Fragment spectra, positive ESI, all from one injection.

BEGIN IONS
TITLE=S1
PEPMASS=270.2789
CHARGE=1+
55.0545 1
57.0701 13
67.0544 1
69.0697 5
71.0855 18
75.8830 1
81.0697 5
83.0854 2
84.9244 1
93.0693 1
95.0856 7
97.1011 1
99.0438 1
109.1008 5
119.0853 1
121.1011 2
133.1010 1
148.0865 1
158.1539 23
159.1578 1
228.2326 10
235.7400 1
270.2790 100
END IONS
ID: Likely formula C17H35NO ([M+H]+, ion C17H36NO+). (p = 0.90). tR 481 s.
Peak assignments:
- 55.0545 C4H7+
- 57.0701 C4H9+
- 67.0544 C5H7+
- 69.0697 C5H9+
- 71.0855 C5H11+ loss of C12H25NO
- 81.0697 C6H9+ loss of C11H27NO
- 83.0854 C6H11+ loss of C11H25NO
- 93.0693 C7H9+ loss of C10H27NO
- 95.0856 C7H11+ loss of C10H25NO
- 97.1011 C7H13+ loss of C10H23NO
- 109.1008 C8H13+ loss of C9H23NO
- 121.1011 C9H13+ loss of C8H23NO
- 158.1539 C9H20NO+ loss of C8H16
- 228.2326 C14H30NO+ loss of C3H6
- 270.2790 C17H36NO+ (precursor)

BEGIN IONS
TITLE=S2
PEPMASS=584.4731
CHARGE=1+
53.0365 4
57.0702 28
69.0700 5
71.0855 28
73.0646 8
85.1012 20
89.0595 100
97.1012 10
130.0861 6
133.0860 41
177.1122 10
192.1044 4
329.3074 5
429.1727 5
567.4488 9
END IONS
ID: Tentatively CCCCCCCCCCCCCCOCCOCCOCCOCCOCCOCCOCCOCCO or a related isomer (C30H62O9, [M+NH4]+). (p = 0.60). tR 481 s.
Peak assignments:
- 57.0702 C4H9+
- 69.0700 C5H9+
- 71.0855 C5H11+
- 73.0646 C4H9O+
- 85.1012 C6H13+
- 89.0595 C4H9O2+
- 97.1012 C7H13+
- 133.0860 C6H13O3+
- 177.1122 C8H17O4+
Structure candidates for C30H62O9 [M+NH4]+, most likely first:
- CCCCCCCCCCCCCCOCCOCCOCCOCCOCCOCCOCCOCCO: 60%
- something else: 40%

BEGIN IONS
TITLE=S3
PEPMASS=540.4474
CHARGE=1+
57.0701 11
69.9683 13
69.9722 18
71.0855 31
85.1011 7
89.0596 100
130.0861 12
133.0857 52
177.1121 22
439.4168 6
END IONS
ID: Tentatively CCCCCCCCCCCCCCOCCOCCOCCOCCOCCOCCOCCO or a related isomer (C28H58O8, [M+NH4]+). (p = 0.60). tR 484 s.
Peak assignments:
- 57.0701 C4H9+
- 71.0855 C5H11+
- 85.1011 C6H13+
Structure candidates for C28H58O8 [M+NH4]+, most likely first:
- CCCCCCCCCCCCCCOCCOCCOCCOCCOCCOCCOCCO: 60%
- something else: 40%

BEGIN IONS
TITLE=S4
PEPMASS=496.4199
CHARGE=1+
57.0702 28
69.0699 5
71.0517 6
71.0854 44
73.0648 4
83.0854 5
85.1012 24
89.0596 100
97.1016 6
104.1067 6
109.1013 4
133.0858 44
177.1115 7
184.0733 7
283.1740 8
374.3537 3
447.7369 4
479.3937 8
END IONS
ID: Tentatively 3,6,9,12,15,18-Hexaoxadotriacontan-1-ol, CCCCCCCCCCCCCCOCCOCCOCCOCCOCCOCCO or a related isomer (C26H54O7, [M+NH4]+). Class: Organooxygen compounds. (p = 0.58). tR 485 s.
Peak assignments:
- 57.0702 C4H9+
- 69.0699 C5H9+
- 71.0854 C5H11+
- 83.0854 C6H11+
- 85.1012 C6H13+
- 97.1016 C7H13+
- 109.1013 C8H13+
- 283.1740 C12H27O7+
- 479.3937 C26H55O7+ loss of NH3
Structure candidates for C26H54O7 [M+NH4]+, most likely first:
- 3,6,9,12,15,18-Hexaoxadotriacontan-1-ol, CCCCCCCCCCCCCCOCCOCCOCCOCCOCCOCCO: 58%
- something else: 42%

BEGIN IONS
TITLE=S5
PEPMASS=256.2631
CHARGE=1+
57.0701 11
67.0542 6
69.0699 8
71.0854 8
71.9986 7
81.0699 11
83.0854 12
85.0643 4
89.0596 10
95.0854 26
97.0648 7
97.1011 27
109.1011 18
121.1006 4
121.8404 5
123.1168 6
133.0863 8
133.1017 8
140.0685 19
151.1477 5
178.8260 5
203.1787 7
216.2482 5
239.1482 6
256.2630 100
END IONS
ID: Ion formula probably C16H34NO+. (p = 0.51). tR 485 s.
Peak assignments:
- 57.0701 C4H9+ loss of C12H25NO
- 67.0542 C5H7+ loss of C11H27NO
- 69.0699 C5H9+ loss of C11H25NO
- 71.0854 C5H11+ loss of C11H23NO
- 81.0699 C6H9+ loss of C10H25NO
- 83.0854 C6H11+ loss of C10H23NO
- 85.0643 C5H9O+ loss of C11H25N
- 95.0854 C7H11+ loss of C9H23NO
- 97.0648 C6H9O+ loss of C10H25N
- 97.1011 C7H13+ loss of C9H21NO
- 109.1011 C8H13+ loss of C8H21NO
- 121.1006 C9H13+ loss of C7H21NO
- 123.1168 C9H15+ loss of C7H19NO
- 256.2630 C16H34NO+ (precursor)

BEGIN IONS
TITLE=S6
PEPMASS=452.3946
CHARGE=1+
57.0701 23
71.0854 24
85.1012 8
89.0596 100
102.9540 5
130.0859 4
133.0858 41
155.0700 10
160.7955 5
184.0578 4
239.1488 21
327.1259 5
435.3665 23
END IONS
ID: Tentatively CCCCCCCCCCCCCCOCCOCCOCCOCCOCCO or a related isomer (C24H50O6, [M+NH4]+). (p = 0.53). tR 485 s.
Peak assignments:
- 57.0701 C4H9+
- 71.0854 C5H11+
- 85.1012 C6H13+
- 155.0700 C8H11O3+
- 239.1488 C10H23O6+
- 435.3665 C24H51O6+ loss of NH3
Structure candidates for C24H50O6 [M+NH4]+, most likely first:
- CCCCCCCCCCCCCCOCCOCCOCCOCCOCCO: 53%
- something else: 47%

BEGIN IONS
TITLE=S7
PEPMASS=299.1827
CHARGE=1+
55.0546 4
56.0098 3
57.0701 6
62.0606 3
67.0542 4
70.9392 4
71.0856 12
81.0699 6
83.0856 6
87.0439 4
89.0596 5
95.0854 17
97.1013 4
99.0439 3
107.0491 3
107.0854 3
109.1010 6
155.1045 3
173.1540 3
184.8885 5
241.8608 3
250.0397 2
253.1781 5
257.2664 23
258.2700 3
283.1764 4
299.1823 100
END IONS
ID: Ion formula probably C14H28NaO5+. This scan alone may not settle the call. (p = 0.69). tR 486 s.
Peak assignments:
- 55.0546 C4H7+
- 57.0701 C4H9+
- 67.0542 C5H7+
- 71.0856 C5H11+
- 81.0699 C6H9+
- 83.0856 C6H11+
- 87.0439 C4H7O2+
- 89.0596 C4H9O2+
- 95.0854 C7H11+
- 97.1013 C7H13+
- 99.0439 C5H7O2+
- 107.0491 C7H7O+ loss of C7H21NaO4
- 107.0854 C8H11+ loss of C6H17NaO5
- 109.1010 C8H13+ loss of C6H15NaO5
- 155.1045 C7H16NaO2+ loss of C7H12O3
- 173.1540 C10H21O2+ loss of C4H7NaO3
- 299.1823 C14H28NaO5+ (precursor)
Structure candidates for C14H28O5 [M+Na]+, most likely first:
- 2,3,14-trihydroxytetradecanoic acid, O=C(O)C(O)C(O)CCCCCCCCCCCO: 12%
- something else: 88%

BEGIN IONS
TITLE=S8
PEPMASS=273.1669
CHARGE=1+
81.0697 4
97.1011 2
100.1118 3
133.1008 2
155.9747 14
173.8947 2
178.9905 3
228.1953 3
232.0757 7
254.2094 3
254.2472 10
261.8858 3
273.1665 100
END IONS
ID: Small ions: 133.1008 C10H13+, 100.1118 C6H14N+, 97.1011 C7H13+, 81.0697 C6H9+. tR 486 s.

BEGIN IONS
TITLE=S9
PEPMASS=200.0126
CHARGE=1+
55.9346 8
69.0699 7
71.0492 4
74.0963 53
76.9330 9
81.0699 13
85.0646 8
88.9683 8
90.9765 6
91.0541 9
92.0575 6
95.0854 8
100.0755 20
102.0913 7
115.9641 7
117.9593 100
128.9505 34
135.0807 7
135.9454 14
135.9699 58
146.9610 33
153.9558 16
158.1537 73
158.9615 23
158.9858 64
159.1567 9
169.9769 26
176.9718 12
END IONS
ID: Small ions: 91.0541 C7H7+. tR 486 s.

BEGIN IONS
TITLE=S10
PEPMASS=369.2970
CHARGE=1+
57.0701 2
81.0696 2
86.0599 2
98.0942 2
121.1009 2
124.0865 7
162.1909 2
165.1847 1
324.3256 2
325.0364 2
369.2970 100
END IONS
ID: Tentatively 2-[2-(2-tetradecoxyethoxy)ethoxy]ethanol, CCCCCCCCCCCCCCOCCOCCOCCO or a related isomer (C20H42O4, [M+Na]+). Class: Organooxygen compounds. Another ion of the same compound would help confirm this. (p = 0.57). tR 487 s.
Peak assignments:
- 57.0701 C4H9+
- 81.0696 C6H9+
- 121.1009 C9H13+
- 369.2970 C20H42NaO4+ (precursor)

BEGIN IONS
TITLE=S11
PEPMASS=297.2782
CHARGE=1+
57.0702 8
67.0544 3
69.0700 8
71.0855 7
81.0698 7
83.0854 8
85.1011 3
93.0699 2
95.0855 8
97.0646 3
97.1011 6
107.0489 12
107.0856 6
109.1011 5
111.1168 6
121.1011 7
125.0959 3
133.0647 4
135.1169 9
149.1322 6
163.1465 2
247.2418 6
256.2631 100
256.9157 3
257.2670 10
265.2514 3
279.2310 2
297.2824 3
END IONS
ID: Likely formula C19H36O2 ([M+H]+, ion C19H37O2+). Much of the strong signal is not assigned to this ion. tR 489 s.

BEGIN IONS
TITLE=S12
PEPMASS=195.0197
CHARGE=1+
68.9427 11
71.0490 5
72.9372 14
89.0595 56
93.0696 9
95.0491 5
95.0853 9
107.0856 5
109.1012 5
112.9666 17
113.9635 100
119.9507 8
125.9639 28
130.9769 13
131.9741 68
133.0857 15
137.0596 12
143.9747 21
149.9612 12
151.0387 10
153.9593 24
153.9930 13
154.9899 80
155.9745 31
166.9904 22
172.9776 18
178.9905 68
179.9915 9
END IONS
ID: Mass differences fit C2H7N to 149.9612. Small ions: 95.0491 C6H7O+. tR 491 s.

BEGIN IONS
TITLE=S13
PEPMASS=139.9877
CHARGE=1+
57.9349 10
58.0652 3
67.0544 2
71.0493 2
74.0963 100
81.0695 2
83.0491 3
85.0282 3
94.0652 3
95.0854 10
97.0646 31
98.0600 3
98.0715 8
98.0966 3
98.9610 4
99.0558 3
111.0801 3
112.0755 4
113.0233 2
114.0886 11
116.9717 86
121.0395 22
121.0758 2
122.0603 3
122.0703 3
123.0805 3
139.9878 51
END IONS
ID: Reads as inorganic or metal-containing ion. This scan alone may not settle the call. (p = 0.78). tR 492 s.

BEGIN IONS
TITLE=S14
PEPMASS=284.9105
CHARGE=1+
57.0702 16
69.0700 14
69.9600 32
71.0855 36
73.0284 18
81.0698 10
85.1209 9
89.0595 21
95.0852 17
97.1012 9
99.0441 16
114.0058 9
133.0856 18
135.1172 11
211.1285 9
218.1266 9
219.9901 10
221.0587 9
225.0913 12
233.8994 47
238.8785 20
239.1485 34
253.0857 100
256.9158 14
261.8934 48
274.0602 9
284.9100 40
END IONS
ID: Reads as inorganic or metal-containing ion. This scan alone may not settle the call. (p = 0.78). tR 492 s.

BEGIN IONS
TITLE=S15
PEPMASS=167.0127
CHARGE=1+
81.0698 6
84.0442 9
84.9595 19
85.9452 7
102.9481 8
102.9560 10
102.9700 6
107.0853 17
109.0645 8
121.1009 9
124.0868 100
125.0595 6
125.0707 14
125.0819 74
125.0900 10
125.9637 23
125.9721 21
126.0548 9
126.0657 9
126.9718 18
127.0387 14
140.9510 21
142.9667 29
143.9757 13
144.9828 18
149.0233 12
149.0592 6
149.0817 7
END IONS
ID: Reads as inorganic or metal-containing ion. This scan alone may not settle the call. (p = 0.78). tR 493 s.

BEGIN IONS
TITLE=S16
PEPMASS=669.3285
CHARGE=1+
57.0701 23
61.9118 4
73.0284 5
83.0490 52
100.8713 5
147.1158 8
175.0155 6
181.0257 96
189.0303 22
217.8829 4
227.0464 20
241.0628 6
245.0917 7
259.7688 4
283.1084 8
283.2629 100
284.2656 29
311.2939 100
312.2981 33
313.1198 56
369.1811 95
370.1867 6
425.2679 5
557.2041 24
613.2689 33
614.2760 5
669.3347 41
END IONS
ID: Likely formula C34H54O9P2 ([M+H]+, ion C34H55O9P2+). This scan alone may not settle the call. (p = 0.78). tR 493 s.
Peak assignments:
- 57.0701 C4H9+
- 73.0284 C3H5O2+
- 83.0490 C5H7O+
- 147.1158 C11H15+
- 175.0155 C6H8O4P+
- 181.0257 C5H10O5P+
- 189.0303 C7H10O4P+
- 227.0464 C10H12O4P+
- 241.0628 C11H14O4P+
- 283.1084 C14H20O4P+
- 283.2629 C18H35O2+
- 311.2939 C20H39O2+
- 313.1198 C15H22O5P+
- 369.1811 C19H30O5P+
- 425.2679 C27H37O4+
- 557.2041 C26H39O9P2+ loss of C8H16
- 613.2689 C30H47O9P2+ loss of C4H8
- 669.3347 C34H55O9P2+ (precursor)
Structure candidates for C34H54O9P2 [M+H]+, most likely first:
- COP(=O)(OCC1(CO)COP(=O)(Oc2ccc(C(C)(C)C)cc2C(C)(C)C)OC1)Oc1ccc(C(C)(C)C)cc1C(C)(C)C (in silico): 14%
- something else: 86%

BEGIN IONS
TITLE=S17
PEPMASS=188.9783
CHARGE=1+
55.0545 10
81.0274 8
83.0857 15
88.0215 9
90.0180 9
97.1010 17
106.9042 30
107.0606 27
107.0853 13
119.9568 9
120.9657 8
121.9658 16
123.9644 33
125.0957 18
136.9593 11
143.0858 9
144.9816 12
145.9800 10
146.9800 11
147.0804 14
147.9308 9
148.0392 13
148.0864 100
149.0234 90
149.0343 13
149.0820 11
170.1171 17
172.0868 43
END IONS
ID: Reads as inorganic or metal-containing ion. This scan alone may not settle the call. (p = 0.78). tR 494 s.

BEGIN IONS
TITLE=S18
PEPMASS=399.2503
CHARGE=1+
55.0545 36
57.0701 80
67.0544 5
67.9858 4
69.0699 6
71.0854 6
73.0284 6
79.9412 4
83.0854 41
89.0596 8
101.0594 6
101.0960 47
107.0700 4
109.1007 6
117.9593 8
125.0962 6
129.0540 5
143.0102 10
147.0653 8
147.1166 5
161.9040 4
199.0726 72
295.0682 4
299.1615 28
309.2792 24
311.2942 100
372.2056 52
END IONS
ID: Best structure, with high confidence: Tri(butoxyethyl)phosphate, CCCCOCCOP(=O)(OCCOCCCC)OCCOCCCC (C18H39O7P, [M+H]+). (p = 0.91). tR 495 s.
Peak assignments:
- 55.0545 C4H7+
- 57.0701 C4H9+ from *CCCC
- 67.0544 C5H7+
- 69.0699 C5H9+
- 71.0854 C5H11+
- 73.0284 C3H5O2+
- 83.0854 C6H11+
- 89.0596 C4H9O2+
- 101.0594 C5H9O2+
- 101.0960 C6H13O+ from *CCOCCCC
- 107.0700 C4H11O3+
- 109.1007 C8H13+
- 125.0962 C8H13O+
- 129.0540 C6H9O3+
- 143.0102 C2H8O5P+
- 147.0653 C6H11O4+
- 147.1166 C11H15+
- 199.0726 C6H16O5P+
- 299.1615 C12H28O6P+ from *OP(=O)(OCCOCCCC)OCCOCCCC
Structure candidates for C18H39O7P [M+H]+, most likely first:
- Tri(butoxyethyl)phosphate, CCCCOCCOP(=O)(OCCOCCCC)OCCOCCCC: 91%
- something else: 9%

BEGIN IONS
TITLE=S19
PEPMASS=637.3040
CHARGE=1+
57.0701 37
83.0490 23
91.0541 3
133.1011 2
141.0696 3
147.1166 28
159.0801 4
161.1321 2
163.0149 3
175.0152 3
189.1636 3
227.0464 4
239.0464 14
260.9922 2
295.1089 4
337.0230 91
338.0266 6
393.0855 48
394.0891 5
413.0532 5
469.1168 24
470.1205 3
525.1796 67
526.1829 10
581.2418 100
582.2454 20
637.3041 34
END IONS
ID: Ion formula probably C33H51O8P2+. (p = 0.58). tR 496 s.
Peak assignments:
- 57.0701 C4H9+
- 83.0490 C5H7O+
- 147.1166 C11H15+
- 239.0464 C11H12O4P+
- 337.0230 C11H15O8P2+
- 393.0855 C15H23O8P2+
- 413.0532 C17H19O8P2+
- 469.1168 C21H27O8P2+ loss of C12H24
- 525.1796 C25H35O8P2+ loss of C8H16
- 581.2418 C29H43O8P2+ loss of C4H8
- 637.3041 C33H51O8P2+ (precursor)

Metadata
MS platform: Q Exactive
Run details: method: C18 positive ESI Q Exactive Plus; run type: blank
Title: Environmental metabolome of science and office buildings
